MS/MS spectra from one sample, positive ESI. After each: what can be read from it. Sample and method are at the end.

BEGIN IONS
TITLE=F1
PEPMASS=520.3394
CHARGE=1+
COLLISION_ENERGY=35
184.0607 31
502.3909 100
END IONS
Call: Ion formula probably C26H51NO7P+. Some main peaks are unassigned, so the spectrum may be mixed. Observed at 4949 s.

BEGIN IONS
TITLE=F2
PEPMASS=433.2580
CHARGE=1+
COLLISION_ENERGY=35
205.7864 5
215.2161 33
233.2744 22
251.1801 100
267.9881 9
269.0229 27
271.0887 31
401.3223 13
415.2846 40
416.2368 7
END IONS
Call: Ion formula probably C25H37O6+. Some main peaks are unassigned, so the spectrum may be mixed. Observed at 4960 s.

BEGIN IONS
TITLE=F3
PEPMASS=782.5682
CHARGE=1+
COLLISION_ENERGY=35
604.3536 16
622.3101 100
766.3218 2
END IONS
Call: Ion formula probably C44H81NO8P+. Some main peaks are unassigned, so the spectrum may be mixed. Observed at 4962 s.

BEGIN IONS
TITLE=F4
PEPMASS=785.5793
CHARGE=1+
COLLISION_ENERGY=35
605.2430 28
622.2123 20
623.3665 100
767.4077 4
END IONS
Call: Ion formula probably C43H82N2O8P+. Some main peaks are unassigned, so the spectrum may be mixed. Observed at 4971 s.

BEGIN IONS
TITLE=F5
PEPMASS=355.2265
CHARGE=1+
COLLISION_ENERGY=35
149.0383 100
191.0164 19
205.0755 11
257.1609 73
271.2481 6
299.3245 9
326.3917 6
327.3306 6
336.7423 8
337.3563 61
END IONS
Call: Ion formula probably C23H31O3+. Some main peaks are unassigned, so the spectrum may be mixed. Observed at 4980 s.

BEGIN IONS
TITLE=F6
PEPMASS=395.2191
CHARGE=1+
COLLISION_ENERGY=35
189.0529 7 C9H10NaO3+
237.2293 6
243.0817 9
245.1538 100 C16H21O2+
257.1447 8
311.2451 10
312.2369 8
376.3261 11
377.2060 75
380.3329 10
END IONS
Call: Ion formula probably C23H32NaO4+. Another ion of the same compound would help confirm this. (p = 0.82). Observed at 4989 s.

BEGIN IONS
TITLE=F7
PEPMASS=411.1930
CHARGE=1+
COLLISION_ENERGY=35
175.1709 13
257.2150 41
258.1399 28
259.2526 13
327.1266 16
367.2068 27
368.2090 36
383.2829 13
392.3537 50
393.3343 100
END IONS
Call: Ion formula probably C23H32KO4+. Another ion of the same compound would help confirm this. Some main peaks are unassigned, so the spectrum may be mixed. Observed at 4995 s.

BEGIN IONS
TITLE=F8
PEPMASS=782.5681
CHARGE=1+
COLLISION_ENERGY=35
409.4289 4
502.4896 100
520.3552 88 C30H51NO4P+
596.3001 31
599.4337 17 C33H62NO6P+•
764.2124 3
END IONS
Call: A weak lead: PC 36:4, C44H80NO8P, [M+H]+. (p = 0.55). Observed at 5000 s.

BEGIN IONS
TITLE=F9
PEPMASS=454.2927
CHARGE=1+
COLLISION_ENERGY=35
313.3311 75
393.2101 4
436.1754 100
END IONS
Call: Ion formula probably C21H45NO7P+. A better scan would help confirm this. Some main peaks are unassigned, so the spectrum may be mixed. Observed at 5001 s.

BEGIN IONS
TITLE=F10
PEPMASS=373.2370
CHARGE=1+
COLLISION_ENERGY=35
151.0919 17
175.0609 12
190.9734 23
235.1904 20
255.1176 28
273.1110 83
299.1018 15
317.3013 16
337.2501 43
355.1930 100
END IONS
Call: Ion formula probably C23H33O4+. Another ion of the same compound would help confirm this. Some main peaks are unassigned, so the spectrum may be mixed. Observed at 5002 s.

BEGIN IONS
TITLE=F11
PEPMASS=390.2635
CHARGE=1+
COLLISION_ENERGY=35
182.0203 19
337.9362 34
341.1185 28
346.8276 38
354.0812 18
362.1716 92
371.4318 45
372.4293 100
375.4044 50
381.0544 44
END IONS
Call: Ion formula probably C23H36NO4+. Some main peaks are unassigned, so the spectrum may be mixed. Observed at 5004 s.

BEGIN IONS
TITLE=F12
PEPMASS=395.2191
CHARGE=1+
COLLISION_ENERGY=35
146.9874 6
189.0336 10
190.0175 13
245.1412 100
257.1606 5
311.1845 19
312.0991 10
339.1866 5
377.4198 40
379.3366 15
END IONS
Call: Ion formula probably C23H32NaO4+. Another ion of the same compound would help confirm this. Some main peaks are unassigned, so the spectrum may be mixed. Observed at 5010 s.

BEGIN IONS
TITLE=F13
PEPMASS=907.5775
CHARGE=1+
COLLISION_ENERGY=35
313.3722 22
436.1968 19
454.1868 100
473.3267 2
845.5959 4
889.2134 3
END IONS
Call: Ion formula probably C42H89N2O14P2+. Another ion of the same compound would help confirm this. Observed at 5013 s.

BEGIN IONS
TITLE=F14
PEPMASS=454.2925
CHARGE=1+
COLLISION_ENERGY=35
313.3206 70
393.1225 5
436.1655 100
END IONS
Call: Ion formula probably C21H45NO7P+. A better scan would help confirm this. Some main peaks are unassigned, so the spectrum may be mixed. Observed at 5022 s.

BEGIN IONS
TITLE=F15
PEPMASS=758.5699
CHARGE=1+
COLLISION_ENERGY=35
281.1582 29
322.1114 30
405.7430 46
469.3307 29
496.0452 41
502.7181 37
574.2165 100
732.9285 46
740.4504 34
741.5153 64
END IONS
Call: Ion formula probably C42H81NO8P+. Some main peaks are unassigned, so the spectrum may be mixed. Observed at 5023 s.

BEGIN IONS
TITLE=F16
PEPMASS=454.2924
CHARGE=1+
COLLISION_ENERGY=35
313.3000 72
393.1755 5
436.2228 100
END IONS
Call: Ion formula probably C21H45NO7P+. Some main peaks are unassigned, so the spectrum may be mixed. Observed at 5024 s.

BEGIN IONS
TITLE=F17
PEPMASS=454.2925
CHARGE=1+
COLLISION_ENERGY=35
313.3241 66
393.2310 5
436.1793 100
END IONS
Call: Ion formula probably C21H45NO7P+. Some main peaks are unassigned, so the spectrum may be mixed. Observed at 5026 s.

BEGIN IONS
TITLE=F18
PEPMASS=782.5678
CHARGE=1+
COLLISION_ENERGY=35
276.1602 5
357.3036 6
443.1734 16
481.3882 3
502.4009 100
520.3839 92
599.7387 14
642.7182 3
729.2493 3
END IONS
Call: Ion formula probably C44H81NO8P+. Observed at 5049 s.

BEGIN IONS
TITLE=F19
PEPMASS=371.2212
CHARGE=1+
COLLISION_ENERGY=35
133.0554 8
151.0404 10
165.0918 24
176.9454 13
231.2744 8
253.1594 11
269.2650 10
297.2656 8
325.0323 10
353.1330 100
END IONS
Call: Ion formula probably C23H31O4+. Some main peaks are unassigned, so the spectrum may be mixed. Observed at 5062 s.

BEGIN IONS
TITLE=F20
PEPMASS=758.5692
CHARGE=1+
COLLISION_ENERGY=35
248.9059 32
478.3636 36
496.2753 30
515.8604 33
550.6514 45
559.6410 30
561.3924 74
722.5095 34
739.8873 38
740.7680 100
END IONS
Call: Ion formula probably C42H81NO8P+. Some main peaks are unassigned, so the spectrum may be mixed. Observed at 5062 s.

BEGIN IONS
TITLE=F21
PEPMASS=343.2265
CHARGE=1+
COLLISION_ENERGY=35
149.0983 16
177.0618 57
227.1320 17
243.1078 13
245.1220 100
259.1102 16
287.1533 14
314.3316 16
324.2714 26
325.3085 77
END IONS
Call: Ion formula probably C22H31O3+. A better scan would help confirm this. Some main peaks are unassigned, so the spectrum may be mixed. Observed at 5068 s.

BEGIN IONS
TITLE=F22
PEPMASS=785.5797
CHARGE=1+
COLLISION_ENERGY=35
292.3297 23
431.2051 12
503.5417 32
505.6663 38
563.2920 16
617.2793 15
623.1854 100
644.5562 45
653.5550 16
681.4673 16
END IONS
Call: Ion formula probably C43H82N2O8P+. Some main peaks are unassigned, so the spectrum may be mixed. Observed at 5073 s.

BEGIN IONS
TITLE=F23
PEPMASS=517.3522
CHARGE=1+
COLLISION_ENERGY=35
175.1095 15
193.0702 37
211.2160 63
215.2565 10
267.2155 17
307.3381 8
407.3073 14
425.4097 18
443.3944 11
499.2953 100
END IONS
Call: Ion formula probably C31H49O6+. A better scan would help confirm this. Some main peaks are unassigned, so the spectrum may be mixed. Observed at 5079 s.

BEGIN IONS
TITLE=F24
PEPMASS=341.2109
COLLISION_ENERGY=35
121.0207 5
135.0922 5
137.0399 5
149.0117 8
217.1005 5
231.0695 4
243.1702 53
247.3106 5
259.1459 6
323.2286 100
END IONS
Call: Ion formula probably C22H29O3+. A better scan would help confirm this. Some main peaks are unassigned, so the spectrum may be mixed. Observed at 5086 s.

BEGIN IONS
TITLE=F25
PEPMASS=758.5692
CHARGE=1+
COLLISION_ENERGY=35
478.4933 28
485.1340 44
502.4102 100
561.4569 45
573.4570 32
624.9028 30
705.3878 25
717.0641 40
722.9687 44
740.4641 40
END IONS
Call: Ion formula probably C42H81NO8P+. A better scan would help confirm this. Observed at 5088 s.

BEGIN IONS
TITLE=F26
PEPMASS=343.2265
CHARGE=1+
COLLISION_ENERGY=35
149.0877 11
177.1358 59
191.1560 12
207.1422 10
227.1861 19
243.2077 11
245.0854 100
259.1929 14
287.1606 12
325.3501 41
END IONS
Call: Ion formula probably C22H31O3+. A better scan would help confirm this. Some main peaks are unassigned, so the spectrum may be mixed. Observed at 5089 s.

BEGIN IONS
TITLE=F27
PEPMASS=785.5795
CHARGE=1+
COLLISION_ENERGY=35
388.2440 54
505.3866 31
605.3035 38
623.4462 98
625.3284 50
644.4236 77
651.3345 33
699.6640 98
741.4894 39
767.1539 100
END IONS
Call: Ion formula probably C43H82N2O8P+. Some main peaks are unassigned, so the spectrum may be mixed. Observed at 5098 s.

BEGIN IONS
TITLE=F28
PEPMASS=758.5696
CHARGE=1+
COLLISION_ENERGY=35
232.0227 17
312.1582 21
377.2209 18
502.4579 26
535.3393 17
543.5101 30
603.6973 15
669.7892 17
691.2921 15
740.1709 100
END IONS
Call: Ion formula probably C42H81NO8P+. Some main peaks are unassigned, so the spectrum may be mixed. Observed at 5117 s.

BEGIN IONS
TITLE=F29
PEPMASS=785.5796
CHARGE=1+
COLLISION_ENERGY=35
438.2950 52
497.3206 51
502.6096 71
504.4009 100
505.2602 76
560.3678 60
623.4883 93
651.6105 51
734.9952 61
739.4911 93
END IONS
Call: Ion formula probably C43H82N2O8P+. Observed at 5124 s.

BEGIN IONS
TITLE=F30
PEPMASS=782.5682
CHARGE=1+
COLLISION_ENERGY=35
261.0545 5 C17H9O3+
443.4099 2
492.4684 3
502.4172 100
520.4105 82 C28H59NO5P+
533.1141 2
599.4071 6 C33H60O7P+
722.4136 2
746.1094 2
764.1980 5
END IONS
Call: A weak lead: PC 36:4, C44H80NO8P, [M+H]+. (p = 0.69). Observed at 5130 s.

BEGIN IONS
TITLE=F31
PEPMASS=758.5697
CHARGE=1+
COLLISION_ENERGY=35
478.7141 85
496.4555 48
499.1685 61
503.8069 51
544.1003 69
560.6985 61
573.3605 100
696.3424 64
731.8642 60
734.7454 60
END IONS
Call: Ion formula probably C42H81NO8P+. Some main peaks are unassigned, so the spectrum may be mixed. Observed at 5141 s.

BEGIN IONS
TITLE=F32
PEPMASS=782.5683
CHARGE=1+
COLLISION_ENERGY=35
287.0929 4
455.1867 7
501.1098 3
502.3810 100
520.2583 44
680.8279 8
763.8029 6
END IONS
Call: A weak lead: PC 36:4, C44H80NO8P, [M+H]+. (p = 0.69). Observed at 5156 s.

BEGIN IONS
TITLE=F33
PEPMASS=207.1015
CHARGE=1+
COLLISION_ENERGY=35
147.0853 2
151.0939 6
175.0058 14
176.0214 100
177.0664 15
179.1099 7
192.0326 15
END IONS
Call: Ion formula probably C12H15O3+. This spectrum alone may not be enough to confirm it. Some main peaks are unassigned, so the spectrum may be mixed. Observed at 5158 s.

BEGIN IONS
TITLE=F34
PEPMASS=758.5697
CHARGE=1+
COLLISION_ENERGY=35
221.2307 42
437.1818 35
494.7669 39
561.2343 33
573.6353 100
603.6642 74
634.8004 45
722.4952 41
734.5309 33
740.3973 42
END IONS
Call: A weak lead: PC 34:2, C42H80NO8P, [M+H]+. Some main peaks are unassigned, so the spectrum may be mixed. Observed at 5167 s.

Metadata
Listed for the study as a whole: Petroselinum crispum, blank sample
Acquired on: LTQ-FT (Thermo Fisher Scientific)
Sample: tissue: shoot; organism: Petroselinum crispum; cultivar: Paramount
Project: LC-MS analysis of parsley
